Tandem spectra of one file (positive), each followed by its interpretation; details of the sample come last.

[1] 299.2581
+++ [> 50 %]	299.2578 [C18H35O3+ (precursor)]
++ [15–50 %]	81.0705 [C6H9+] 83.0861 [C6H11+] 95.0860 [C7H11+] 97.1017 [C7H13+] 109.1015 [C8H13+ (loss of C10H22O3)] 253.1950 263.2006
+ [≤ 15 %]	57.0707 [C4H9+] 69.0706 [C5H9+] 71.0863 [C5H11+] 85.1018 [C6H13+] 111.1171 [C8H15+ (loss of C10H20O3)] 113.9639 123.1170 [C9H15+ (loss of C9H20O3)] 211.0577 211.1482 235.2055 [C16H27O+ (loss of C2H8O2)] 243.2316 [C15H31O2+ (loss of C3H4O)] 271.0788 281.1564 281.1895
Assignment: Composition C18H35O3+; not identified further. Confidence 1.00. tR 44.8 min.
Ranked candidates: FA 18:1+1O, CCCCCCCCC1OC1CCCCCCCC(=O)O as [M+H]+: 0.10; 9,10-Dihydroxystearic acid, CCCCCCCCC(O)C(O)CCCCCCCC(=O)O as [M+H-H2O]+: 0.07; not listed: 0.83

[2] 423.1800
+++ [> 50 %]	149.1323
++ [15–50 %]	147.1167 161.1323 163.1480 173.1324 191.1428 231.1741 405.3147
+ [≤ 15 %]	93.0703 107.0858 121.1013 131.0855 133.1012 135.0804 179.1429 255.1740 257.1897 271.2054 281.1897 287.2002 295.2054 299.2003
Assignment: Fragments with one fitting formula: 173.1324 C13H17+, 163.1480 C12H19+, 161.1323 C12H17+, 149.1323 C11H17+, 147.1167 C11H15+, 133.1012 C10H13+, 131.0855 C10H11+, 121.1013 C9H13+, 107.0858 C8H11+, 93.0703 C7H9+. No formula scored well. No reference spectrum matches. tR 45.0 min.

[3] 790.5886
+++ [> 50 %]	59.0499 [C3H7O+] 117.0913 [C6H13O2+]
++ [15–50 %]	175.1329 [C9H19O3+]
+ [≤ 15 %]	57.0344 [C3H5O+] 99.0809 [C6H11O+] 101.0966 115.0756 [C6H11O2+] 184.0734 233.1747 [C12H25O4+]
Assignment: Likely CC(O)COC(C)COC(C)COC(C)COC(C)COC(C)COC(C)COC(C)COC(C)COC(C)COC(C)COC(C)COC(C)CO (C39H80O14, [M+NH4]+). Class: Organooxygen compounds. Confidence 0.77. tR 44.9 min.
Ranked candidates for C39H80O14 [M+NH4]+: CC(O)COC(C)COC(C)COC(C)COC(C)COC(C)COC(C)COC(C)COC(C)COC(C)COC(C)COC(C)COC(C)CO: 0.77; not listed: 0.23

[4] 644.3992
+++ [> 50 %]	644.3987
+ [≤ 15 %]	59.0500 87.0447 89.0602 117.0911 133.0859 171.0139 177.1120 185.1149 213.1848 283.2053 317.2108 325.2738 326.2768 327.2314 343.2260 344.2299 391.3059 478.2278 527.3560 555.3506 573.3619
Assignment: Fragments with one fitting formula: 133.0859 C6H13O3+, 117.0911 C6H13O2+, 89.0602 C4H9O2+, 87.0447 C4H7O2+. Possible markers: 133.0859 (polyethylene glycol unit), 89.0602 (polyethylene glycol unit). No formula scored well. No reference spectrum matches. tR 44.9 min.

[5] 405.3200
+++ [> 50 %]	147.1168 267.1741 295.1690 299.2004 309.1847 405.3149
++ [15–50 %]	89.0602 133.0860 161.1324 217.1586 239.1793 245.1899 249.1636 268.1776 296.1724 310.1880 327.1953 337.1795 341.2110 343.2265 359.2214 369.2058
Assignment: Fragments with one fitting formula: 161.1324 C12H17+, 147.1168 C11H15+, 133.0860 C6H13O3+, 89.0602 C4H9O2+. Possible markers: 133.0860 (polyethylene glycol unit), 89.0602 (polyethylene glycol unit). No formula scored well. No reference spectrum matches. tR 45.3 min.

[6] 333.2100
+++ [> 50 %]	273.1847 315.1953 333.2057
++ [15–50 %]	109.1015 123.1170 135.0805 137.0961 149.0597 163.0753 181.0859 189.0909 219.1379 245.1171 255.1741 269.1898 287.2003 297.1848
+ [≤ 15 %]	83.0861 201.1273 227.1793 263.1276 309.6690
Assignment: Fragments with one fitting formula: 123.1170 C9H15+, 109.1015 C8H13+, 83.0861 C6H11+. No formula scored well. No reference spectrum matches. tR 45.3 min.

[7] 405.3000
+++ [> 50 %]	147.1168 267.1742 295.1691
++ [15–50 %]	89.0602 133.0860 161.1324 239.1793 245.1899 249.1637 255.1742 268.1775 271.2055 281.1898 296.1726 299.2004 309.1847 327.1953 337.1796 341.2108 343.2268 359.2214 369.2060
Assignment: Tentative composition C25H41O4+. Some main peaks are unassigned, so the spectrum may be mixed. tR 45.3 min.

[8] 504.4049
+++ [> 50 %]	89.0603 133.0860 165.1274 [C11H17O+]
++ [15–50 %]	59.0499 [C3H7O+] 59.0612 81.0705 [C6H9+] 86.0607 [C4H8NO+] 95.0860 [C7H11+] 100.1125 [C6H14N+] 109.1014 [C8H13+] 113.0964 [C7H13O+] 123.1170 [C9H15+] 131.0856 [C10H11+] 147.1166 [C11H15+] 149.1324 [C11H17+] 161.1325 [C12H17+] 163.1481 [C12H19+] 177.1122 191.1430 [C13H19O+] 275.2001 337.2374 [C20H33O4+ (loss of C11H21N)] 394.1016
Assignment: Tentative composition C31H54NO4+. Confidence 0.64. tR 45.0 min.

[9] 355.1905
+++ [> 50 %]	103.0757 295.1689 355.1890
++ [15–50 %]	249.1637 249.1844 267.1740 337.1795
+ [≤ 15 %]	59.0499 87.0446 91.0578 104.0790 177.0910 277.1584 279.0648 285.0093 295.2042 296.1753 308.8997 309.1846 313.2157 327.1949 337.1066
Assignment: Precursor loses C2H4O2 to 295.1689. Candidate ion formulas, none certain: C14H31N2O6S+, score 0.61. The first would be C14H30N2O6S as [M+H]+. Under C14H31N2O6S+: fragment formulas: 337.1795 C14H29N2O5S+, 327.1949 C13H31N2O5S+, 309.1846 C13H29N2O4S+, 295.1689 C12H27N2O4S+, 277.1584 C12H25N2O3S+, 267.1740 C11H27N2O3S+, 249.1637 C11H25N2O2S+, 177.0910 C11H13O2+, 103.0757 C5H11O2+, 91.0578 C4H11S+, 87.0446 C4H7O2+, 59.0499 C3H7O+. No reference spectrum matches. tR 45.3 min.

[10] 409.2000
+++ [> 50 %]	409.1982 [C23H30NaO5+ (precursor)]
++ [15–50 %]	391.2995
+ [≤ 15 %]	81.0705 [C6H9+] 89.0602 93.0704 [C7H9+] 107.0858 [C8H11+] 109.1015 [C8H13+] 111.0807 [C7H11O+] 121.1015 [C9H13+] 147.1169 [C11H15+] 149.1325 [C11H17+] 161.1325 [C12H17+] 163.1482 [C12H19+] 177.1637 [C13H21+] 191.1430 [C13H19O+] 217.1587 [C15H21O+ (loss of C8H9NaO4)] 267.1745 [C19H23O+ (loss of C4H7NaO4)] 285.1850 [C19H25O2+ (loss of C4H5NaO3)] 291.2104 [C22H27+ (loss of CH3NaO5)] 307.2056 [C22H27O+ (loss of CH3NaO4)] 350.1467 373.2896
Assignment: Tentative composition C23H30NaO5+. Another ion of the same compound would help confirm this. Confidence 0.67. tR 45.3 min.

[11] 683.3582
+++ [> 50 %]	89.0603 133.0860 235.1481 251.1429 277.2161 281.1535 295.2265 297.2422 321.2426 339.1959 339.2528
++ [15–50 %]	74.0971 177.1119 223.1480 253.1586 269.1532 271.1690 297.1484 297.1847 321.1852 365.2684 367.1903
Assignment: Fragments with one fitting formula: 133.0860 C6H13O3+, 89.0603 C4H9O2+, 74.0971 C4H12N+. Possible markers: 133.0860 (polyethylene glycol unit), 89.0603 (polyethylene glycol unit). No formula scored well. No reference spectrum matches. tR 45.2 min.

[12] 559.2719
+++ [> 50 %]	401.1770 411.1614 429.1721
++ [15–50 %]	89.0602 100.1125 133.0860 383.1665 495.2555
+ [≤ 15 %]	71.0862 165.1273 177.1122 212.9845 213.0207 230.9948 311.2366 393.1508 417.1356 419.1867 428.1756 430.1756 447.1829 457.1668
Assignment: Fragments with one fitting formula: 133.0860 C6H13O3+, 100.1125 C6H14N+, 89.0602 C4H9O2+, 71.0862 C5H11+. Possible markers: 133.0860 (polyethylene glycol unit), 89.0602 (polyethylene glycol unit). No formula scored well. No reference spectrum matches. tR 44.9 min.

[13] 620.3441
+++ [> 50 %]	263.1389 [C14H19N2O3+]
++ [15–50 %]	72.0815 [C4H10N+] 199.1441 [C10H19N2O2+] 235.1440 [C13H19N2O2+] 290.1497 [C15H20N3O3+] 332.1603 [C17H22N3O4+] 362.2071 [C19H28N3O4+] 453.2131 [C24H29N4O5+ (loss of C10H17NO)]
+ [≤ 15 %]	117.1025 [C5H13N2O+] 136.0757 [C8H10NO+] 146.0600 [C9H8NO+] 171.1492 [C9H19N2O+] 174.0550 [C10H8NO2+] 214.1227 [C14H16NO+] 242.1174 [C15H16NO2+] 259.1440 [C15H19N2O2+] 317.1859 337.1180 354.1446 [C19H20N3O4+] 358.2125 [C20H28N3O3+] 360.1551 [C18H22N3O5+] 431.2288 [C22H31N4O5+ (loss of C12H15NO)]
Assignment: C34H46N5O6+; most likely C34H45N5O6 as [M+H]+. No structure assigned. Class: Carboxylic acids and derivatives. Confidence 0.82. tR 44.8 min.
Ranked candidates for C34H45N5O6 [M+H]+: C=CC(C)(C)Nc1ccccc1C(=O)CC1NC(=O)C(C(C)C)NC(=O)C(C(C)C)NC(=O)C(Cc2ccc(O)cc2)NC1=O (in silico): 0.12; not listed: 0.88

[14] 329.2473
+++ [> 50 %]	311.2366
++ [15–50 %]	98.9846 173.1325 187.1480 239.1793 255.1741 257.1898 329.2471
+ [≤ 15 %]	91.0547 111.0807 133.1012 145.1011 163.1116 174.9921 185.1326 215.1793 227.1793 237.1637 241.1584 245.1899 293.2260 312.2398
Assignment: Composition C22H33O2+; not identified further. tR 45.0 min.

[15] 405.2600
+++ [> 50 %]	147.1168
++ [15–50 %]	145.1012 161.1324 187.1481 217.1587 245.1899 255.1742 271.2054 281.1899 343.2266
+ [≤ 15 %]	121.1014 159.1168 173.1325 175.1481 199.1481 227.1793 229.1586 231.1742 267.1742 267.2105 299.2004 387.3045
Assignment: Fragments with one fitting formula: 173.1325 C13H17+, 161.1324 C12H17+, 159.1168 C12H15+, 147.1168 C11H15+, 145.1012 C11H13+, 121.1014 C9H13+. No formula scored well. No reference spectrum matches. tR 45.0 min.

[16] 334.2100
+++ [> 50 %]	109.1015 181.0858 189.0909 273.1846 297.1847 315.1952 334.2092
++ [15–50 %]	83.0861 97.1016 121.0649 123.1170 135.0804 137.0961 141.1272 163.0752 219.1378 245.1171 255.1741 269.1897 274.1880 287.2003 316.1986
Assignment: Composition C20H29O4+; not identified further. What was isolated is the M+1 isotope of that ion. Confidence 0.94. tR 45.0 min.

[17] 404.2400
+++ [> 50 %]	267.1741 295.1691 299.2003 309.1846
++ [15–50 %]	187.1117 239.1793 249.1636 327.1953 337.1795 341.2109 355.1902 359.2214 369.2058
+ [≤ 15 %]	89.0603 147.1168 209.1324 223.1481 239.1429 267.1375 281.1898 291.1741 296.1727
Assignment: Fragments with one fitting formula: 147.1168 C11H15+, 89.0603 C4H9O2+. No formula scored well. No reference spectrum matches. tR 45.4 min.

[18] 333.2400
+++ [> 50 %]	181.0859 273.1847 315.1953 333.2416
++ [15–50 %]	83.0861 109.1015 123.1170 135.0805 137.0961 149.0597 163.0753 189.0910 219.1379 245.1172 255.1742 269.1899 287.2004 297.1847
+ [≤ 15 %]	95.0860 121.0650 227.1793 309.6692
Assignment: Fragments with one fitting formula: 137.0961 C9H13O+, 123.1170 C9H15+, 121.0650 C8H9O+, 109.1015 C8H13+, 95.0860 C7H11+, 83.0861 C6H11+. No formula scored well. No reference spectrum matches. tR 45.1 min.

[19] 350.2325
+++ [> 50 %]	315.1952 [C20H27O3+ (loss of H2O + NH3)] 333.2057
++ [15–50 %]	181.0858 [C10H13O3+ (loss of C10H19NO)] 273.1846 [C18H25O2+ (loss of C2H7NO2)] 287.2003 [C19H27O2+ (loss of CH5NO2)] 297.1847 [C20H25O2+ (loss of 2 H2O + NH3)] 333.2408
+ [≤ 15 %]	74.0971 109.1014 [C8H13+] 123.1170 [C9H15+] 135.0804 [C9H11O+] 137.0961 [C9H13O+] 163.0753 [C10H11O2+ (loss of C10H21NO2)] 189.0909 [C12H13O2+ (loss of C8H19NO2)] 199.1692 [C12H23O2+ (loss of C8H9NO2)] 219.1378 [C14H19O2+ (loss of C6H13NO2)] 245.1171 255.1740 269.1898 [C19H25O+ (loss of CH7NO3)] 279.1741 316.1984 334.2091
Assignment: C20H32NO4+; most likely C20H28O4 as [M+NH4]+. No structure assigned. Confidence 0.99. tR 44.8 min.

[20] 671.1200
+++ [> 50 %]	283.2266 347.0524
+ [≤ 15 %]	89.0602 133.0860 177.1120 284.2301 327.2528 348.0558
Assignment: Fragments with one fitting formula: 133.0860 C6H13O3+, 89.0602 C4H9O2+. No formula scored well. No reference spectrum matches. tR 44.7 min.

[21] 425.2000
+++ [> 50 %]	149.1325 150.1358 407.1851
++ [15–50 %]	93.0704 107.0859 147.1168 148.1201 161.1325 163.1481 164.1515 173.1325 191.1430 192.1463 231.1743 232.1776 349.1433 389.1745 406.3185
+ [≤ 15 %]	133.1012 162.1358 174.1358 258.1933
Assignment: Fragments with one fitting formula: 173.1325 C13H17+, 163.1481 C12H19+, 161.1325 C12H17+, 149.1325 C11H17+, 147.1168 C11H15+, 133.1012 C10H13+, 107.0859 C8H11+, 93.0704 C7H9+. No formula scored well. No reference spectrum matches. tR 45.1 min.

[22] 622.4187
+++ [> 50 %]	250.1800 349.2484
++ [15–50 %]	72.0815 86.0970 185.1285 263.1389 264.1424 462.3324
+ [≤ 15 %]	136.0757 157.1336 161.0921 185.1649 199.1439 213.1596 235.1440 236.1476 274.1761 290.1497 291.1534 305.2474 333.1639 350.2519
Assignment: Fragments with one fitting formula: 161.0921 C6H13N2O3+, 86.0970 C5H12N+, 72.0815 C4H10N+. Possible markers: 86.0970 (leucine or isoleucine immonium). No formula scored well. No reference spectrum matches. tR 45.1 min.

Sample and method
Organism: Aspergillus nidulans
Acquired on: Q Exactive
Study design: Aspergillus nidulans wild type is compared with a strain in which the histone deacetylase RpdA is knocked down, to see how HDAC loss changes the secondary metabolome. Three biological replicates of each strain were extracted with organic solvent.
Preparation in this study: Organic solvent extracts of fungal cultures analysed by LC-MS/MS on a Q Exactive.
Strain: FGSC A4
Genotype: wild type
Extract: organic solvent extract
Project: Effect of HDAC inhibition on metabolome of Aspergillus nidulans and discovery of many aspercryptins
